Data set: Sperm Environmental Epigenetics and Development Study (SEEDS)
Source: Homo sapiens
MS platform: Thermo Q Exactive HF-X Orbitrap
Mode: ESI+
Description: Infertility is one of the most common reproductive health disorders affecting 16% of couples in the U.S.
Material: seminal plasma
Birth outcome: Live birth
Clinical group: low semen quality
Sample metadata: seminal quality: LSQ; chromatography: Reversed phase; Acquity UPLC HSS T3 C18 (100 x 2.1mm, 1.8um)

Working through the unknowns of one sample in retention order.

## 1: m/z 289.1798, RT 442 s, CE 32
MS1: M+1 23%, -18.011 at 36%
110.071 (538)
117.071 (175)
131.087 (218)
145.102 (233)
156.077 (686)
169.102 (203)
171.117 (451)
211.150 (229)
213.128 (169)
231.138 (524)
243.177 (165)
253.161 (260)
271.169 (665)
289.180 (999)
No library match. No confident formula. Mass differences fit H2O to 271.169. Low-mass fragments fit 171.117 C13H15+, 110.071 C5H8N3+.

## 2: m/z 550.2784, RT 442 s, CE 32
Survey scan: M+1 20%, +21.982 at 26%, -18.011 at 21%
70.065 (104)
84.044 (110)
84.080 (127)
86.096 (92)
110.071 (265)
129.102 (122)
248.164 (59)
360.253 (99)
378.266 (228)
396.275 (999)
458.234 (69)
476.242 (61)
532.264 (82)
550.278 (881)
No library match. No confident formula. Low-mass fragments fit 110.071 C5H8N3+, 86.096 C5H12N+, 84.080 C5H10N+, 84.044 C4H6NO+, 70.065 C4H8N+.

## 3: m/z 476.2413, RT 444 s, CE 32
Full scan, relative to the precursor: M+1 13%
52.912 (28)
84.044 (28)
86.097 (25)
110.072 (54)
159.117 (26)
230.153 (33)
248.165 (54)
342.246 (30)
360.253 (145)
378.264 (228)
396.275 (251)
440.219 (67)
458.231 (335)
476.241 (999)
Tentative composition C24H39KNO6+. Another ion of the same compound would help confirm this. Estimated probability 0.63.
Fragment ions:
476.241: precursor
458.231: C24H37KNO5+
440.219: C24H35KNO4+
396.275: C22H38NO5+
378.264: C22H36NO4+
360.253: C22H34NO3+
248.165: C15H22NO2+
159.117: C12H15+
86.097: C5H12N+
84.044: C4H6NO+

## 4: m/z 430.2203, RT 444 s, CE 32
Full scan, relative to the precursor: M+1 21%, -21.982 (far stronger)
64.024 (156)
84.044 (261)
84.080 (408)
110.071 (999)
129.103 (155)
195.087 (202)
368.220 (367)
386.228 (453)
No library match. No confident formula. Low-mass fragments fit 129.103 C6H13N2O+, 110.071 C5H8N3+, 84.080 C5H10N+, 84.044 C4H6NO+.

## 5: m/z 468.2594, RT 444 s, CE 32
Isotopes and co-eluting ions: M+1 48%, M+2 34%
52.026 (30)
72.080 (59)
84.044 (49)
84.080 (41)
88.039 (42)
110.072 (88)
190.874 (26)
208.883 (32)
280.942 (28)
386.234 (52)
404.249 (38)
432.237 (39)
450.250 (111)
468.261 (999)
Tentative composition C24H38NO8+. Estimated probability 0.79.
Fragment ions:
468.261: precursor
450.250: C24H36NO7+
432.237: C24H34NO6+
386.234: C23H32NO4+
88.039: C3H6NO2+
84.080: C5H10N+
84.044: C4H6NO+
72.080: C4H10N+

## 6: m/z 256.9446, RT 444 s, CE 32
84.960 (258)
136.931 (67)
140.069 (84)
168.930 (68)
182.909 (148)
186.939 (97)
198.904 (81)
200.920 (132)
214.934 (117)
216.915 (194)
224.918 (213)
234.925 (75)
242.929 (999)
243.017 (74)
Likely inorganic or metal-containing ion. Estimated probability 0.80.

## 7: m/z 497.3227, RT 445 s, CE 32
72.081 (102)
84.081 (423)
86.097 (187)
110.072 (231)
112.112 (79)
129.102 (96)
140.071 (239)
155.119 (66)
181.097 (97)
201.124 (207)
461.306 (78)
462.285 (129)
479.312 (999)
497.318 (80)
Tentative composition C26H45N2O7+. Estimated probability 0.83. The spectrum may be mixed.
Fragment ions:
497.318: precursor
479.312: C26H43N2O6+
462.285: C26H40NO6+
201.124: C9H17N2O3+
181.097: C9H13N2O2+
155.119: C8H15N2O+
140.071: C7H10NO2+
129.102: C6H13N2O+
112.112: C7H14N+
86.097: C5H12N+
84.081: C5H10N+
72.081: C4H10N+

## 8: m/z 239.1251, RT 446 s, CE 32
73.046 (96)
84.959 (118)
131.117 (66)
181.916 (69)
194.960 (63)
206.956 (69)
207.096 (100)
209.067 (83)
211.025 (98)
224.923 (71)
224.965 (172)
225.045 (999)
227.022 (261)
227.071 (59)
Likely siloxane background ion. Estimated probability 0.95. The spectrum may be mixed.

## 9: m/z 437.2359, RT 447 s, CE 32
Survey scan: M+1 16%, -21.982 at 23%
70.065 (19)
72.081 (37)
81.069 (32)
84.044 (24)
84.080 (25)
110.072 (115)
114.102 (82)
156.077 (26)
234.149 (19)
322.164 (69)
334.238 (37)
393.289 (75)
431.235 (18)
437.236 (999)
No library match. No confident formula. Low-mass fragments fit 156.077 C6H10N3O2+, 110.072 C5H8N3+, 84.080 C5H10N+, 81.069 C6H9+, 72.081 C4H10N+, 70.065 C4H8N+.

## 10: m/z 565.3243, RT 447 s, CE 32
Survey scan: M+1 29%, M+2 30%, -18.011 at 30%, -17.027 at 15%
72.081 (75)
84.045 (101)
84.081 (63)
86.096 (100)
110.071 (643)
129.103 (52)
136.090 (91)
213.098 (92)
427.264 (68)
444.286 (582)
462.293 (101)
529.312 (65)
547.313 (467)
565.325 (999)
Tentative composition C28H45N4O8+. Estimated probability 0.63.
Fragment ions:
565.325: precursor
547.313: C28H43N4O7+
444.286: C25H38N3O4+
213.098: C8H13N4O3+
129.103: C6H13N2O+
110.071: C5H8N3+
86.096: C5H12N+
84.081: C5H10N+
84.045: C4H6NO+
72.081: C4H10N+

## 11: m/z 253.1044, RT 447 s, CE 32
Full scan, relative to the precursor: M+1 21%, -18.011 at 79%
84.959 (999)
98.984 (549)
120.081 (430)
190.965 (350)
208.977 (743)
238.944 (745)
Likely inorganic or metal-containing ion. Estimated probability 0.80.

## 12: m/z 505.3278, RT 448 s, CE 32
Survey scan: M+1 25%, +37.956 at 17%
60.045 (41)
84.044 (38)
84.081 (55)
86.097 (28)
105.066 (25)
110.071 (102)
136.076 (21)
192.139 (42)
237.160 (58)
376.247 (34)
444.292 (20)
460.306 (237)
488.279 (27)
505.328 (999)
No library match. No confident formula. Mass differences fit CH3NO to 460.306. Low-mass fragments fit 136.076 C8H10NO+, 110.071 C5H8N3+, 105.066 C3H9N2O2+, 86.097 C5H12N+, 84.081 C5H10N+, 84.044 C4H6NO+, 60.045 C2H6NO+.

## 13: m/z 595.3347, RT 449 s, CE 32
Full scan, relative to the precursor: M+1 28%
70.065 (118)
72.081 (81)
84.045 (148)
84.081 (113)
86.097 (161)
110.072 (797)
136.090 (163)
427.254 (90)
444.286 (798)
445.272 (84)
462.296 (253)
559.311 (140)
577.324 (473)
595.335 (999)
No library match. No confident formula. Mass differences fit H2O to 577.324. Low-mass fragments fit 110.072 C5H8N3+, 86.097 C5H12N+, 84.081 C5H10N+, 84.045 C4H6NO+, 72.081 C4H10N+, 70.065 C4H8N+.

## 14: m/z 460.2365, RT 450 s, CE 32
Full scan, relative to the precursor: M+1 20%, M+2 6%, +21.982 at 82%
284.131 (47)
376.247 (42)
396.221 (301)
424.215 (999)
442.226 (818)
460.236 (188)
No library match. Tentative formulas, best first: C22H38NO7S+, score 0.75. The first would be C22H37NO7S as [M+H]+. Under C22H38NO7S+: assigned ions: 442.226 C22H36NO6S+, 424.215 C22H34NO5S+, 396.221 C21H34NO4S+, 284.131 C14H22NO3S+. Mass differences fit H2O to 442.226, 2 H2O to 424.215, CH2O2 + H2O to 396.221.

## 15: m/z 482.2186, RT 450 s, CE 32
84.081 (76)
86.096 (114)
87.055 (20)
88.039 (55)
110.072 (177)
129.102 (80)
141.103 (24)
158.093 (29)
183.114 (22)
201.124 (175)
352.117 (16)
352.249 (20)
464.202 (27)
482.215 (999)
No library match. No confident formula. Low-mass fragments fit 158.093 C6H12N3O2+, 141.103 C7H13N2O+, 129.102 C6H13N2O+, 110.072 C5H8N3+, 88.039 C3H6NO2+, 87.055 C3H7N2O+, 86.096 C5H12N+, 84.081 C5H10N+. The spectrum may be mixed.

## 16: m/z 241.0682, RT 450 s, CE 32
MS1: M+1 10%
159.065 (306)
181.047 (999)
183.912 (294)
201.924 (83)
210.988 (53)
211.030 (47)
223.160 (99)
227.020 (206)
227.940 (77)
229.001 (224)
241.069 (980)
Likely triacetin, CC(=O)OCC(COC(C)=O)OC(C)=O (C9H14O6, [M+Na]+). Estimated probability 0.72.
Fragment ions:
241.069: precursor
181.047: C7H10NaO4+
159.065: C7H11O4+
Candidates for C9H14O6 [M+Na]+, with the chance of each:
triacetin, CC(=O)OCC(COC(C)=O)OC(C)=O, p=0.72
1,1-diacetyloxypropan-2-yl acetate, CC(=O)OC(C)C(OC(C)=O)OC(C)=O, p=0.08
not listed, p=0.20

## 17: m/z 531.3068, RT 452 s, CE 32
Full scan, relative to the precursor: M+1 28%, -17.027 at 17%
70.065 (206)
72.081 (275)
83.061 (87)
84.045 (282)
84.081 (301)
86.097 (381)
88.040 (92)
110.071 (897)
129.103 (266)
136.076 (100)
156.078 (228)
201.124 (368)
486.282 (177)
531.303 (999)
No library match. No confident formula. Low-mass fragments fit 136.076 C8H10NO+, 110.071 C5H8N3+, 88.040 C3H6NO2+, 86.097 C5H12N+, 84.081 C5H10N+, 84.045 C4H6NO+, 83.061 C4H7N2+, 72.081 C4H10N+, 70.065 C4H8N+.

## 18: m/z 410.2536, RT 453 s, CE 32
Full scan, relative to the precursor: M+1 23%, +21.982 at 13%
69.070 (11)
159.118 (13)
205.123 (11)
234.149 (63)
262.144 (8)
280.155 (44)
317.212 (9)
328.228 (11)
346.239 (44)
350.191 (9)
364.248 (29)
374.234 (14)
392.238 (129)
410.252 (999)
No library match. No confident formula. Mass differences fit 2 H2O to 374.234, CH2O2 to 364.248. Low-mass fragments fit 69.070 C5H9+.

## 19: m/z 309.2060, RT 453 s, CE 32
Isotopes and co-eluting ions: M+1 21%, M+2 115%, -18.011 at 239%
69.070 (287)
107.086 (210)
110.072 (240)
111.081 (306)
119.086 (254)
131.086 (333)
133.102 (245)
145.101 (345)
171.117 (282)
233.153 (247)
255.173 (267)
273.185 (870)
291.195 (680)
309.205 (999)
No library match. No confident formula. Mass differences fit H2O to 291.195, 2 H2O to 273.185. Low-mass fragments fit 145.101 C11H13+, 133.102 C10H13+, 131.086 C10H11+, 111.081 C7H11O+, 110.072 C5H8N3+, 107.086 C8H11+, 69.070 C5H9+.

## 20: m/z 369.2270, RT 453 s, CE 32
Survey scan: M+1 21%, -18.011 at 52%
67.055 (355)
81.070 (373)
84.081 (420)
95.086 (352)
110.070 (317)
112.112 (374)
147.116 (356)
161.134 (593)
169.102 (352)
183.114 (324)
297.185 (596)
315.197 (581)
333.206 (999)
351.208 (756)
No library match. No confident formula. Mass differences fit 2 H2O to 333.206. Low-mass fragments fit 169.102 C13H13+, 112.112 C7H14N+, 95.086 C7H11+, 84.081 C5H10N+, 81.070 C6H9+, 67.055 C5H7+.

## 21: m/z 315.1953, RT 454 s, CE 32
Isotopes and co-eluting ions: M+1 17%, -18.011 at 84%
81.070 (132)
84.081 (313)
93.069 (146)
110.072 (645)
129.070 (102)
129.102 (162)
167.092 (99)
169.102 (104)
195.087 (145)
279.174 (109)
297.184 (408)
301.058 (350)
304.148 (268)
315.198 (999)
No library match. No confident formula. Mass differences fit H2O to 297.184, 2 H2O to 279.174. Low-mass fragments fit 169.102 C13H13+, 167.092 C6H15O5+, 129.102 C6H13N2O+, 129.070 C10H9+, 110.072 C5H8N3+, 93.069 C7H9+, 84.081 C5H10N+, 81.070 C6H9+.

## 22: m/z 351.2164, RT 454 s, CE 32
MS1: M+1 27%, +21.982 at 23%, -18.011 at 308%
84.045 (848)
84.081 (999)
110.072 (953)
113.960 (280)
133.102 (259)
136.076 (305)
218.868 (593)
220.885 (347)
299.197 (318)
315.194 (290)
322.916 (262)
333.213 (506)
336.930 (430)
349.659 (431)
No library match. No confident formula. Low-mass fragments fit 136.076 C8H10NO+, 133.102 C10H13+, 110.072 C5H8N3+, 84.081 C5H10N+, 84.045 C4H6NO+.

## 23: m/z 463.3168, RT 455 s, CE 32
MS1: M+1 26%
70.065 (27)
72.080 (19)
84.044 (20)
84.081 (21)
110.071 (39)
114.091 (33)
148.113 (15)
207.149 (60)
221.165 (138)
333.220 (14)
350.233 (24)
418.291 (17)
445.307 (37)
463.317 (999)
Tentative composition C26H43N2O5+. Estimated probability 0.51.
Fragment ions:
463.317: precursor
445.307: C26H41N2O4+
350.233: C20H32NO4+
221.165: C13H21N2O+
207.149: C12H19N2O+
148.113: C10H14N+
114.091: C6H12NO+
84.081: C5H10N+
84.044: C4H6NO+
72.080: C4H10N+
70.065: C4H8N+

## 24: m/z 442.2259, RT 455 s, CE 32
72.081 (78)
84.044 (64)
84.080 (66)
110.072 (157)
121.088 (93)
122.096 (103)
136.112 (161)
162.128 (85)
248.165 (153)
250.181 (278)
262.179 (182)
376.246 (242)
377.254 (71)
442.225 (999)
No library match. No confident formula. Low-mass fragments fit 162.128 C11H16N+, 136.112 C9H14N+, 84.044 C4H6NO+, 72.081 C4H10N+. The spectrum may be mixed.

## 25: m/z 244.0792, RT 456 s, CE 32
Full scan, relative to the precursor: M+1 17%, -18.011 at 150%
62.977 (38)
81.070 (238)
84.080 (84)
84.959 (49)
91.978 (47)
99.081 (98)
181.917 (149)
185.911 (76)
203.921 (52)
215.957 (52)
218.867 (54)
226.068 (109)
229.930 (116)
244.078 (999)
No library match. No confident formula. Mass differences fit H2O to 226.068. Low-mass fragments fit 84.080 C5H10N+.

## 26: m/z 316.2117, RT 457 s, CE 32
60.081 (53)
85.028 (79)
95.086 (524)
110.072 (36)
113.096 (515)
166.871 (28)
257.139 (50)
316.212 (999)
Ion C16H30NO5+, likely [M+H]+ of C16H29NO5; structure open. Estimated probability 0.89.
Fragment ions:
316.212: precursor
257.139: C13H21O5+
113.096: C7H13O+
95.086: C7H11+
85.028: C4H5O2+
60.081: C3H10N+

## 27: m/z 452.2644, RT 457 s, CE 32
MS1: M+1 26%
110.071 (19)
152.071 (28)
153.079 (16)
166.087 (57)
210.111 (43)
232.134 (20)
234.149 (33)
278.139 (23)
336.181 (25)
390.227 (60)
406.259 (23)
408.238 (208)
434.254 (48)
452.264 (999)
Tentative composition C24H38NO7+. Estimated probability 0.81.
Fragment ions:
452.264: precursor
434.254: C24H36NO6+
408.238: C22H34NO6+
406.259: C23H36NO5+
390.227: C22H32NO5+
336.181: C18H26NO5+
278.139: C15H20NO4+
234.149: C14H20NO2+
232.134: C14H18NO2+
166.087: C9H12NO2+
152.071: C8H10NO2+

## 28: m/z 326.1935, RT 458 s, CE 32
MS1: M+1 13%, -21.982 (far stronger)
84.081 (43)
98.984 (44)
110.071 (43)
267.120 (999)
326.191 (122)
Tentatively the lipid CAR 8:0;O (C15H29NO5, [M+Na]+). Estimated probability 0.52.
Fragment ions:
326.191: precursor
267.120: C12H20NaO5+
84.081: C5H10N+

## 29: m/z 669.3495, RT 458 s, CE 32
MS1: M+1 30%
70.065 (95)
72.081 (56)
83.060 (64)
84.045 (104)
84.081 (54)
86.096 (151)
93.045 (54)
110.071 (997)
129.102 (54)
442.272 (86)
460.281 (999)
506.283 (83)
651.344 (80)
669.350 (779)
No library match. Tentative formulas, best first: C35H49N4O9+, score 0.22. Low-mass fragments fit 129.102 C6H13N2O+, 110.071 C5H8N3+, 93.045 C5H5N2+, 86.096 C5H12N+, 84.081 C5H10N+, 84.045 C4H6NO+, 83.060 C4H7N2+, 72.081 C4H10N+, 70.065 C4H8N+.
